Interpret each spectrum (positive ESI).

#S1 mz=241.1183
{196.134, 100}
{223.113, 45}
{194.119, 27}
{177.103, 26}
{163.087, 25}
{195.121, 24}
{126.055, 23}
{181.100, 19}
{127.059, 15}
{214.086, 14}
Best ion formula, uncertain: C11H17N2O4+. Another ion of the same compound would help confirm this. RT 10.5 min.

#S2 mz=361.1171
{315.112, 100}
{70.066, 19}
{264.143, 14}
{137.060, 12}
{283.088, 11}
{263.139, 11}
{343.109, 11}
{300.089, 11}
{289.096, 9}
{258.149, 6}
Mass differences fit H2O to 343.109, CH2O2 to 315.112. Fragments with one fitting formula: 70.066 C4H8N+. RT 10.5 min.

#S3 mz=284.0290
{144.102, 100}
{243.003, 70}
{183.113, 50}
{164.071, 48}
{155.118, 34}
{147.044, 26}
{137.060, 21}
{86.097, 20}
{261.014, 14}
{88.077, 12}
No confident match or formula. RT 10.5 min.

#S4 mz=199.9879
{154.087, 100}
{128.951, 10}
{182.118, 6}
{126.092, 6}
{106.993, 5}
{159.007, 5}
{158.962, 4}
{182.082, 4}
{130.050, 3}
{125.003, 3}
Unknown. RT 10.5 min.

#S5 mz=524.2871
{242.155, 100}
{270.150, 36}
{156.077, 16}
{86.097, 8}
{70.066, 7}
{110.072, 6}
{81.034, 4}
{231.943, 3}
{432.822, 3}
Fragments with one fitting formula: 156.077 C6H10N3O2+, 110.072 C5H8N3+, 86.097 C5H12N+. Ranked ion formulas (unconfirmed): C28H38N5O5+ 0.10. RT 10.6 min.

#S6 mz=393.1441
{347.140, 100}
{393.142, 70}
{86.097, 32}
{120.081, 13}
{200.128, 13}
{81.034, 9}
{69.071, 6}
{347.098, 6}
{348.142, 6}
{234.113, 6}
Mass differences fit CH2O2 to 347.140. Ranked ion formulas (unconfirmed): C22H21N2O5+ 0.86. Top candidate: [M+H]+ of C22H20N2O5. Under C22H21N2O5+: fragments: 347.140 C21H19N2O3+, 234.113 C13H16NO3+, 120.081 C8H10N+, 86.097 C5H12N+, 81.034 C5H5O+, 69.071 C5H9+. RT 10.5 min.

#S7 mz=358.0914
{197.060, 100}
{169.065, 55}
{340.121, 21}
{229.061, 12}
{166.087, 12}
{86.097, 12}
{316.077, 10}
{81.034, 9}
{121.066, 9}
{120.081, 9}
Fragments with one fitting formula: 166.087 C9H12NO2+, 121.066 C8H9O+, 120.081 C8H10N+, 86.097 C5H12N+, 81.034 C5H5O+. Ranked ion formulas (unconfirmed): C18H16NO7+ 0.39. RT 10.5 min.

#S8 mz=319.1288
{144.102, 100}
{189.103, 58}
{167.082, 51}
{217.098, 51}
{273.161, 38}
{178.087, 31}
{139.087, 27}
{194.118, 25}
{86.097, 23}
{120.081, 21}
Ranked ion formulas (unconfirmed): C16H19N2O5+ 0.69. Top candidate: [M+H]+ of C16H18N2O5. Under C16H19N2O5+: assigned ions: 217.098 C12H13N2O2+, 194.118 C11H16NO2+, 189.103 C11H13N2O+, 178.087 C10H12NO2+, 167.082 C8H11N2O2+, 144.102 C7H14NO2+, 139.087 C7H11N2O+, 120.081 C8H10N+, 86.097 C5H12N+. RT 10.6 min.

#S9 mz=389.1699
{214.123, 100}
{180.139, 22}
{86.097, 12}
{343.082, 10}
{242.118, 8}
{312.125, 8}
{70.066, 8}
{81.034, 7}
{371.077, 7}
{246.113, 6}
Fragments with one fitting formula: 86.097 C5H12N+, 81.034 C5H5O+, 70.066 C4H8N+. Ranked ion formulas (unconfirmed): C20H25N2O6+ 0.15. RT 10.5 min.

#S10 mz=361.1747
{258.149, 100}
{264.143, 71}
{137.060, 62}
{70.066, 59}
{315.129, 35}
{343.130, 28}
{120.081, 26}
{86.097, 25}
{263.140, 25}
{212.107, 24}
Fragments with one fitting formula: 86.097 C5H12N+, 70.066 C4H8N+. RT 10.5 min.

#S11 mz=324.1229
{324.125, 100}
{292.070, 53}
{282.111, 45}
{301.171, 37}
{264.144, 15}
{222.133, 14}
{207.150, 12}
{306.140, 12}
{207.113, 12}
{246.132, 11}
No annotation. RT 10.5 min.

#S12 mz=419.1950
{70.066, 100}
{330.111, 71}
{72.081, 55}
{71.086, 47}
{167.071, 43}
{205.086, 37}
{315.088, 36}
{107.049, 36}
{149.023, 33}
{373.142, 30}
Fragments with one fitting formula: 107.049 C7H7O+, 72.081 C4H10N+, 71.086 C5H11+, 70.066 C4H8N+. RT 10.6 min.

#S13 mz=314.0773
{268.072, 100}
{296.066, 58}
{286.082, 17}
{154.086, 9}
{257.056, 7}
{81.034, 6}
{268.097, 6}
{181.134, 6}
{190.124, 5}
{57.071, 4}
Fragments with one fitting formula: 154.086 C8H12NO2+, 81.034 C5H5O+. RT 10.6 min.

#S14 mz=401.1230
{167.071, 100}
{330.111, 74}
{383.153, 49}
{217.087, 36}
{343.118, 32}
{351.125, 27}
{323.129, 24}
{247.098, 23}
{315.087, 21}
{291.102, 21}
Likely metal adduct ion. RT 10.5 min.

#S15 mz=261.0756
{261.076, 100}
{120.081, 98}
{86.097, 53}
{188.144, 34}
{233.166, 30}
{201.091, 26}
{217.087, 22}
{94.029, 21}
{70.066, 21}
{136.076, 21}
Mass differences fit CO2 to 217.087. Fragments with one fitting formula: 94.029 C5H4NO+, 86.097 C5H12N+, 70.066 C4H8N+. RT 10.5 min.

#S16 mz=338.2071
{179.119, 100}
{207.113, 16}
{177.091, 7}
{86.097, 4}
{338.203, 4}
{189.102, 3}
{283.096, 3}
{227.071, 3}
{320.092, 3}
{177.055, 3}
Ranked ion formulas (unconfirmed): C17H28N3O4+ 0.64. Top candidate: [M+H]+ of C17H27N3O4. Under C17H28N3O4+: peaks explained: 207.113 C11H15N2O2+, 179.119 C10H15N2O+, 177.091 C11H13O2+, 86.097 C5H12N+. RT 10.5 min.

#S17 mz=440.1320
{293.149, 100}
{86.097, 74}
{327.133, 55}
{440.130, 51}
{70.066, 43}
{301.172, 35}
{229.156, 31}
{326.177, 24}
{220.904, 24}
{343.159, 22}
Fragments with one fitting formula: 86.097 C5H12N+, 70.066 C4H8N+. RT 10.5 min.

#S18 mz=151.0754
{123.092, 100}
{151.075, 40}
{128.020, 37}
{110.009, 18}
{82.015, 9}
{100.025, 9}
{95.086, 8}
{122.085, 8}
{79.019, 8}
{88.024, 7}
C9H11O2+; most likely C9H10O2 as [M+H]+. No structure assigned. RT 10.5 min.

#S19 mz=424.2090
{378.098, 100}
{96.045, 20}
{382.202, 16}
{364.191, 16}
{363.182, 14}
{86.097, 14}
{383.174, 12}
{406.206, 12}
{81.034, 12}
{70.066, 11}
Fragments with one fitting formula: 96.045 C5H6NO+, 86.097 C5H12N+, 81.034 C5H5O+, 70.066 C4H8N+. RT 10.6 min.

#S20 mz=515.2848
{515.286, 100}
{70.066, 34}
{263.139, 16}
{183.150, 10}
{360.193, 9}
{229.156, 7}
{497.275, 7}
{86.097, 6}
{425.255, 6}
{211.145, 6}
Fragments with one fitting formula: 86.097 C5H12N+, 70.066 C4H8N+. RT 10.5 min.

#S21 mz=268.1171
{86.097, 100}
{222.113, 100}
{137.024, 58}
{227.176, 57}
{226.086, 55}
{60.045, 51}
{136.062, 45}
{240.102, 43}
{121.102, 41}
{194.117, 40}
Best ion formula, uncertain: C13H18NO5+. RT 10.5 min.

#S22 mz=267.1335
{155.119, 100} (C8H15N2O+ loss of C5H4O3)
{183.114, 79} (C9H15N2O2+ loss of C4H4O2)
{221.130, 43} (C12H17N2O2+ loss of CH2O2)
{154.087, 40} (C8H12NO2+ loss of C5H7NO2)
{121.102, 39} (C9H13+ loss of C4H6N2O4)
{239.176, 36}
{195.114, 32} (C10H15N2O2+ loss of C3H4O2)
{120.082, 24} (C8H10N+ loss of C5H9NO4)
{147.092, 23} (C9H11N2+ loss of C4H8O4)
{154.051, 23} (C7H8NO3+ loss of C6H11NO)
C13H19N2O4+; most likely C13H18N2O4 as [M+H]+. No structure assigned. Class: Carboxylic acids and derivatives. RT 10.6 min.

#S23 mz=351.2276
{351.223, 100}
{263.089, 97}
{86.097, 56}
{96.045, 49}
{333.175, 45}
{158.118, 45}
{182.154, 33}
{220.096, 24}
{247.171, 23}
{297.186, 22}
Fragments with one fitting formula: 158.118 C8H16NO2+, 96.045 C5H6NO+, 86.097 C5H12N+. RT 10.5 min.

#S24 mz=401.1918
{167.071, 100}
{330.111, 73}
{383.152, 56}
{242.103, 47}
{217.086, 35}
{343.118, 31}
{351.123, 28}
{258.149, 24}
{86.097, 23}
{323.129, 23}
Fragments with one fitting formula: 86.097 C5H12N+. RT 10.5 min.

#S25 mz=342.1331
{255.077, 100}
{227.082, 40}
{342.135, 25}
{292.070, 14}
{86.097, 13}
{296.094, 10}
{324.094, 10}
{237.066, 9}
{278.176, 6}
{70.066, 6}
Fragments with one fitting formula: 86.097 C5H12N+, 70.066 C4H8N+. RT 10.5 min.

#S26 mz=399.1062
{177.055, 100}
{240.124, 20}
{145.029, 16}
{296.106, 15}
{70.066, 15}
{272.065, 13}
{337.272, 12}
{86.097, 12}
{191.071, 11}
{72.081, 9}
Fragments with one fitting formula: 86.097 C5H12N+, 72.081 C4H10N+, 70.066 C4H8N+. Ranked ion formulas (unconfirmed): C15H20N4O7P+ 0.22. RT 10.6 min.

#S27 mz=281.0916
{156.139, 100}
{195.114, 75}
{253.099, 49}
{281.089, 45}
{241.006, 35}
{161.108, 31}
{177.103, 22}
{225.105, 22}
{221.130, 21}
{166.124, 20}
Best ion formula, uncertain: C16H13N2O3+. Another ion of the same compound would help confirm this. RT 10.5 min.

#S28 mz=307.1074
{247.087, 100} (C16H11N2O+ loss of C2H4O2)
{307.107, 26} (C18H15N2O3+ (precursor))
{81.071, 7} (C6H9+)
{95.050, 7} (C6H7O+)
{109.102, 6}
{95.086, 6}
{123.117, 6}
{93.070, 5} (C7H9+)
{137.133, 5}
{107.086, 4}
Best ion formula, uncertain: C18H15N2O3+. This spectrum alone may not be enough to confirm it. RT 10.5 min.

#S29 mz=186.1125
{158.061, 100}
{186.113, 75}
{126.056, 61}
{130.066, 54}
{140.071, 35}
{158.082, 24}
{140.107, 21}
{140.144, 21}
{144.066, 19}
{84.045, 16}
The ion is C9H16NO3+. RT 10.5 min.

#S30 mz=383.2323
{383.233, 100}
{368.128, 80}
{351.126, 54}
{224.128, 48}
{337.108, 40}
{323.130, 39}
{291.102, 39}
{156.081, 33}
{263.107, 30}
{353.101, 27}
Fragments with one fitting formula: 156.081 C11H10N+. RT 10.5 min.

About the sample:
Source given for the study: cereal vinegar sediment (food)
MS platform: Q Exactive HF-X
Study design: Untargeted LC-MS/MS profiling of the metabolite composition of cereal vinegar sediment, a precipitate from traditional grain vinegar. Runs are replicate extracts of the same sediment in positive mode; the hepatoprotective mouse study is not part of these runs.
Preparation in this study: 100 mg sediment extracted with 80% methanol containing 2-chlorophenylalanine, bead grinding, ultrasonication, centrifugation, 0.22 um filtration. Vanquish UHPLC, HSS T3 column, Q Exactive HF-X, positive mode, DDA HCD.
Method: positive mode, HSS T3, Q Exactive HF-X
Material: cereal vinegar sediment
Extract: 80% methanol
Study: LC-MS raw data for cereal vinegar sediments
Keywords: cereal vinegar sediment, LC-MS
Accession: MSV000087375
